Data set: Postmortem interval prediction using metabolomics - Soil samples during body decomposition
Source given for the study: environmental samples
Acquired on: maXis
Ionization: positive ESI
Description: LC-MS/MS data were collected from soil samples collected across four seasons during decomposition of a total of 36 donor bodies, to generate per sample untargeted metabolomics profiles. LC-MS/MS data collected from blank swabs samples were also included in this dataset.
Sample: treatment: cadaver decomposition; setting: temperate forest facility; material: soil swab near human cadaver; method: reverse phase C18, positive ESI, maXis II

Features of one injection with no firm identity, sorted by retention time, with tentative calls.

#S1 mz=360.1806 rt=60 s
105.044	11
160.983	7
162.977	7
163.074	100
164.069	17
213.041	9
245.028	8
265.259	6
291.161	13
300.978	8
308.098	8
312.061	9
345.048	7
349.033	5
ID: The ion is C20H26NO5+. A better scan would help confirm this. Estimated probability 0.90.
Annotated peaks: 164.069 C9H10NO2+; 163.074 C10H11O2+

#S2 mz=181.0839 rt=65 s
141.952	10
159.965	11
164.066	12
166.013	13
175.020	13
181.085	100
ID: Best ion formula, uncertain: C10H13O3+. A better scan would help confirm this.

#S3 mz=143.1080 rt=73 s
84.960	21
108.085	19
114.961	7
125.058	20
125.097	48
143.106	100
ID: Best ion formula, uncertain: C8H15O2+. A better scan would help confirm this.

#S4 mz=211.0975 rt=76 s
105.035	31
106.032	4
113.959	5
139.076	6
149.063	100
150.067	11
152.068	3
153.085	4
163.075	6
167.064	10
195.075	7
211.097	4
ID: The ion is C11H15O4+. A better scan would help confirm this. Some main peaks are unassigned, so the spectrum may be mixed.

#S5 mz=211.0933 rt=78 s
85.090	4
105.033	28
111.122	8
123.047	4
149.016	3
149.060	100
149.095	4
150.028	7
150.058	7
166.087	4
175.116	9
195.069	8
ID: Likely 2-(2-Hydroxyethoxy)ethyl benzoate, O=C(OCCOCCO)c1ccccc1 (C11H14O4, [M+H]+). Likely class: Benzene and substituted derivatives. A better scan would help confirm this. Estimated probability 0.75.
Candidates for C11H14O4 [M+H]+, with the chance of each: 0.75 2-(2-Hydroxyethoxy)ethyl benzoate, O=C(OCCOCCO)c1ccccc1; 0.25 other
Annotated peaks: 149.060 C9H9O2+ (*CCOC(=O)c1ccccc1); 105.033 C7H5O+ benzoyl

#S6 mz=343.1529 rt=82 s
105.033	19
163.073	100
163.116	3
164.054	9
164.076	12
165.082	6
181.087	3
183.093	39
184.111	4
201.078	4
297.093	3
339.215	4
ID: The ion is C20H23O5+. A better scan would help confirm this. Some main peaks are unassigned, so the spectrum may be mixed.

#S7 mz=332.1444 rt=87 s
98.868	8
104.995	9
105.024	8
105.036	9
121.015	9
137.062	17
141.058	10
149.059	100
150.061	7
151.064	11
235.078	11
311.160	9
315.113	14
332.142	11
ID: C18H22NO5+; most likely C18H18O5 as [M+NH4]+. No structure assigned. A better scan would help confirm this. Estimated probability 0.83.
Candidates for C18H18O5 [M+NH4]+, with the chance of each: 0.43 Diethylene glycol dibenzoate, O=C(OCCOCCOC(=O)c1ccccc1)c1ccccc1; 0.57 other
Annotated peaks: 149.059 C9H9O2+

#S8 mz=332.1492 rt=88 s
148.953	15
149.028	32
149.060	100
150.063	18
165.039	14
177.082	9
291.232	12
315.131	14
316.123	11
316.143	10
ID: The ion is C18H22NO5+. A better scan would help confirm this. Some main peaks are unassigned, so the spectrum may be mixed.

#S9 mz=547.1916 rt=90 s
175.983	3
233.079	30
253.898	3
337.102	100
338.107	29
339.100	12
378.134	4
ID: Candidate ion formulas, none certain: C26H31N2O11+ (70% of fragment height).

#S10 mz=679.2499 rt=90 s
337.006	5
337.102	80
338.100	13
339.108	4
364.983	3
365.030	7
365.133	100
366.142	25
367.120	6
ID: Candidate ion formulas, none certain: C33H44O13P+ (95% of fragment height).

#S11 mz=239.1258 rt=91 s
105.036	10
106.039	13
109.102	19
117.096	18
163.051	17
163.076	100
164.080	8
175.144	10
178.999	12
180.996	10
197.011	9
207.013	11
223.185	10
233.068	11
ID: C13H19O4+; most likely C13H18O4 as [M+H]+. No structure assigned. A better scan would help confirm this. Estimated probability 0.93.
Candidates for C13H18O4 [M+H]+, with the chance of each: 0.30 1-(2-hydroxypropoxy)propan-2-yl benzoate, CC(O)COCC(C)OC(=O)c1ccccc1; 0.11 3-(3-hydroxypropoxy)propyl benzoate, O=C(OCCCOCCCO)c1ccccc1; 0.05 2-(2-hydroxypropoxy)propyl benzoate, CC(O)COC(C)COC(=O)c1ccccc1; 0.05 1-(1-hydroxypropan-2-yloxy)propan-2-yl benzoate, CC(CO)OCC(C)OC(=O)c1ccccc1; 0.03 2-(1-hydroxypropan-2-yloxy)propyl benzoate, CC(CO)OC(C)COC(=O)c1ccccc1; 0.46 other
Annotated peaks: 163.076 C10H11O2+ loss of C3H8O2; 109.102 C8H13+

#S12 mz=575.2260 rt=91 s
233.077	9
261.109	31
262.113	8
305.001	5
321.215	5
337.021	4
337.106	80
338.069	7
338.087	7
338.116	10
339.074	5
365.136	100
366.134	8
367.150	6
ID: C31H36NaO9+; most likely C31H36O9 as [M+Na]+. No structure assigned. A better scan would help confirm this. Estimated probability 0.74.
Annotated peaks: 339.074 C15H15O9+; 321.215 C21H30NaO+; 233.077 C11H14NaO4+

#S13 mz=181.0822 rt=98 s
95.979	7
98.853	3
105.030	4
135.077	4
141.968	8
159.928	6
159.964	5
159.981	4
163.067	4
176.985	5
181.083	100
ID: The ion is C8H14NaO3+. Another ion of the same compound would help confirm this.

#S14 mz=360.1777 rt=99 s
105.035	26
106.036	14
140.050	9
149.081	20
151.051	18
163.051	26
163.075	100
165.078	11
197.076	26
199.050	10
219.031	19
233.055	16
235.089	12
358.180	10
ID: Tentatively Di(propylene glycol) dibenzoate, CC(COCC(C)OC(=O)c1ccccc1)OC(=O)c1ccccc1 (C20H22O5, [M+NH4]+). Likely class: Benzene and substituted derivatives. A better scan would help confirm this. Estimated probability 0.56.
Candidates for C20H22O5 [M+NH4]+, with the chance of each: 0.56 Di(propylene glycol) dibenzoate, CC(COCC(C)OC(=O)c1ccccc1)OC(=O)c1ccccc1; 0.10 2-(2-benzoyloxypropoxy)propyl benzoate, CC(COC(=O)c1ccccc1)OCC(C)OC(=O)c1ccccc1; 0.05 2-(1-benzoyloxypropan-2-yloxy)propyl benzoate, CC(COC(=O)c1ccccc1)OC(C)COC(=O)c1ccccc1; 0.04 3-(3-benzoyloxypropoxy)propyl benzoate, O=C(OCCCOCCCOC(=O)c1ccccc1)c1ccccc1; 0.25 other
Annotated peaks: 219.031 C11H7O5+; 163.075 C10H11O2+; 149.081 C6H13O4+; 105.035 C7H5O+

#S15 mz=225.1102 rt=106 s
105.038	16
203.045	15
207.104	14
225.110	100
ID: Best ion formula, uncertain: C10H18NaO4+. A better scan would help confirm this.

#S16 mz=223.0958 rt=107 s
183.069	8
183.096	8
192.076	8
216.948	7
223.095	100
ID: Best ion formula, uncertain: C10H16NaO4+. A better scan would help confirm this.

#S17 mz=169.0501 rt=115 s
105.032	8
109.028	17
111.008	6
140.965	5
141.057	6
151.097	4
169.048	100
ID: Best ion formula, uncertain: C8H9O4+. Estimated probability 0.52.
Candidates for C8H8O4 [M+H]+, with the chance of each: 0.11 3-(2,5-dioxocyclopent-3-en-1-yl)propanoic acid, O=C(O)CCC1C(=O)C=CC1=O; 0.89 other
Annotated peaks: 169.048 C8H9O4+ (precursor); 111.008 C5H3O3+ loss of C3H6O; 109.028 C6H5O2+ loss of C2H4O2; 105.032 C7H5O+ loss of CH2O2 + H2O

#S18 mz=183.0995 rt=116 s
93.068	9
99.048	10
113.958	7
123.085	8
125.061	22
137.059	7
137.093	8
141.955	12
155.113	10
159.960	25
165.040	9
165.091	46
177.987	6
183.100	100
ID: Best ion formula, uncertain: C10H15O3+.

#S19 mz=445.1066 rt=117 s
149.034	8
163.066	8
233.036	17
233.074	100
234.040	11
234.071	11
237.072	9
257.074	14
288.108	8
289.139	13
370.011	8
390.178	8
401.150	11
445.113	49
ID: Best ion formula, uncertain: C20H22NaO10+. Another ion of the same compound would help confirm this.

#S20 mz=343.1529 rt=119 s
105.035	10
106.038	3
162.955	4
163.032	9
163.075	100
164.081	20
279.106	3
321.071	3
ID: [M+H]+ of C20H22O5; probably Di(propylene glycol) dibenzoate, CC(COCC(C)OC(=O)c1ccccc1)OC(=O)c1ccccc1 or a near isomer. A better scan would help confirm this. Estimated probability 0.79.
Candidates for C20H22O5 [M+H]+, with the chance of each: 0.39 Di(propylene glycol) dibenzoate, CC(COCC(C)OC(=O)c1ccccc1)OC(=O)c1ccccc1; 0.09 2-(2-benzoyloxypropoxy)propyl benzoate, CC(COC(=O)c1ccccc1)OCC(C)OC(=O)c1ccccc1; 0.08 3-(3-benzoyloxypropoxy)propyl benzoate, O=C(OCCCOCCCOC(=O)c1ccccc1)c1ccccc1; 0.07 2-(1-benzoyloxypropan-2-yloxy)propyl benzoate, CC(COC(=O)c1ccccc1)OC(C)COC(=O)c1ccccc1; 0.37 other
Annotated peaks: 163.075 C10H11O2+; 105.035 C7H5O+

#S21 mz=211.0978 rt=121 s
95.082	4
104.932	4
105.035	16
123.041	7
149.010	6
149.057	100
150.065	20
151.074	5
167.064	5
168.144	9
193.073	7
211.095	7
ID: Best ion formula, uncertain: C11H15O4+. A better scan would help confirm this. Some main peaks are unassigned, so the spectrum may be mixed.

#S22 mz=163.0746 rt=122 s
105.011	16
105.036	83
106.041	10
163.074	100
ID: The ion is C10H11O2+. A better scan would help confirm this.

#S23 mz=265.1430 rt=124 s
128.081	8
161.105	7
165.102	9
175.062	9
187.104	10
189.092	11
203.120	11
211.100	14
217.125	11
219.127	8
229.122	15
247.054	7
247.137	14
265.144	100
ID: Best ion formula, uncertain: C15H21O4+.

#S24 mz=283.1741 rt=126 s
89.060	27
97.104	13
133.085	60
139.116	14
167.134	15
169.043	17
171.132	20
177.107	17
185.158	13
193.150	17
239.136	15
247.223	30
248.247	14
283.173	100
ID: The ion is C12H27O7+. A better scan would help confirm this.

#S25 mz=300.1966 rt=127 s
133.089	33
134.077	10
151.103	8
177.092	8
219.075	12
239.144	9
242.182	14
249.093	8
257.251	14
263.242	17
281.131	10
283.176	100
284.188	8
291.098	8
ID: Best ion formula, uncertain: C19H26NO2+. A better scan would help confirm this. Some main peaks are unassigned, so the spectrum may be mixed.

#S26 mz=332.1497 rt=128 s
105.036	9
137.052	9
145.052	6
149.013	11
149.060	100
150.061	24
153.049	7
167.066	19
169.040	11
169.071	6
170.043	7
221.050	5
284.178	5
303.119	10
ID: The ion is C18H22NO5+. A better scan would help confirm this. Estimated probability 0.94.
Annotated peaks: 303.119 C17H19O5+ loss of CH3N; 170.043 C7H8NO4+; 149.060 C9H9O2+

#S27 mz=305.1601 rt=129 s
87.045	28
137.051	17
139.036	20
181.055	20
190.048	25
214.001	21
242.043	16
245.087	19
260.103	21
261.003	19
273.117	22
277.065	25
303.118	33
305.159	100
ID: Losses from the precursor: C2H7N to 260.103. By mass alone: 87.045 C4H7O2+.

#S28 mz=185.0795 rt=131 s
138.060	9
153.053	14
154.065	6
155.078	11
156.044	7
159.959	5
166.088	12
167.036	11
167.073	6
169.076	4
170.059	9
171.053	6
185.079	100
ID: The ion is C9H13O4+. A better scan would help confirm this.

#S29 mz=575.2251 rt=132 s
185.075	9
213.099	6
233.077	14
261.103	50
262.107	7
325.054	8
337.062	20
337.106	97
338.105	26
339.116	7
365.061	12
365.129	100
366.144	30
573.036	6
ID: Best ion formula, uncertain: C31H36NaO9+. A better scan would help confirm this. Some main peaks are unassigned, so the spectrum may be mixed.
